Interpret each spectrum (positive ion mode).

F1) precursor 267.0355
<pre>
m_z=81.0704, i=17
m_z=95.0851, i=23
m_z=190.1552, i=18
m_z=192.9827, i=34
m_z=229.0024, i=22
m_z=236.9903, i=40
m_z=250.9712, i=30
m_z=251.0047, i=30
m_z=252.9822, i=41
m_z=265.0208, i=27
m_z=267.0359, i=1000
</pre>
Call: Reads as metal adduct ion. A better scan would help confirm this. tR 3 s.

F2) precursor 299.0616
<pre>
m_z=218.9676, i=372
m_z=221.0306, i=1000, label=C8H13O3S2+ (loss of C2H6O3)
m_z=283.0458, i=378
</pre>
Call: Tentative composition C10H19O6S2+. tR 3 s.

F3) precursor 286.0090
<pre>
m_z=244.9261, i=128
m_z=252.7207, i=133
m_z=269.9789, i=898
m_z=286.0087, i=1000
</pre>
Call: Reads as inorganic or metal-containing ion. A better scan would help confirm this. tR 5 s.

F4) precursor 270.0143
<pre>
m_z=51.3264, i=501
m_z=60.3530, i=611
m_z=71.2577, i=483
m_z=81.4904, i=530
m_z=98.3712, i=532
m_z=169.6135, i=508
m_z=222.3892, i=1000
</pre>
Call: Reads as magnesium adduct ion (MgC14H7O3Na+). A better scan would help confirm this. tR 5 s.

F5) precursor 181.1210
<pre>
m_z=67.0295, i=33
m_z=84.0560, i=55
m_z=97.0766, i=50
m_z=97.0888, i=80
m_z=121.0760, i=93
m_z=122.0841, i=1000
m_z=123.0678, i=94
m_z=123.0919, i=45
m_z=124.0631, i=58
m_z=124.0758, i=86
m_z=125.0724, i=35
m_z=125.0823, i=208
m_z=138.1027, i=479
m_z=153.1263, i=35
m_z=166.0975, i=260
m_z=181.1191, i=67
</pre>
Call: Low-mass fragments fit 166.0975 C8H12N3O+, 138.1027 C7H12N3+, 125.0823 C5H9N4+, 124.0758 C7H10NO+, 121.0760 C7H9N2+, 84.0560 C3H6N3+. Formula: undetermined. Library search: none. tR 6 s.

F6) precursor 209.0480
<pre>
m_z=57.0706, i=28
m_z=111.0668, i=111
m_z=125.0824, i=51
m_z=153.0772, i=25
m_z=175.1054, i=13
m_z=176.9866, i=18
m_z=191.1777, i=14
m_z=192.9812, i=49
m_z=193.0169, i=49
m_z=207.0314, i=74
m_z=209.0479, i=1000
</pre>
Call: Reads as metal adduct ion. A better scan would help confirm this. tR 9 s.

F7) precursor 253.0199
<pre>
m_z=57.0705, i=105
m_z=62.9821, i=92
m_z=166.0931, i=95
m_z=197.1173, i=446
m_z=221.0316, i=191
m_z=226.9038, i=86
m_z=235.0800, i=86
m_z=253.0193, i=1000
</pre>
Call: Reads as iron adduct ion (FeC7H17O4S+). A better scan would help confirm this. tR 9 s.

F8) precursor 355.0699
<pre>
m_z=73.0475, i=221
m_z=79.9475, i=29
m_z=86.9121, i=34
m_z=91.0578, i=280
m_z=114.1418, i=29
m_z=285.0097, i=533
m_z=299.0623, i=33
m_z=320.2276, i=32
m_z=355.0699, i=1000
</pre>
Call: Reads as siloxane background ion. tR 11 s.

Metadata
Acquired on: Q Exactive HF
Preparation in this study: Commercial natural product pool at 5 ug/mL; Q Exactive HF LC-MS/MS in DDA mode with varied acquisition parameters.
Sample metadata: dose: 5 ug/mL; method: DDA, NCE 20; material: commercial natural products pool
Title: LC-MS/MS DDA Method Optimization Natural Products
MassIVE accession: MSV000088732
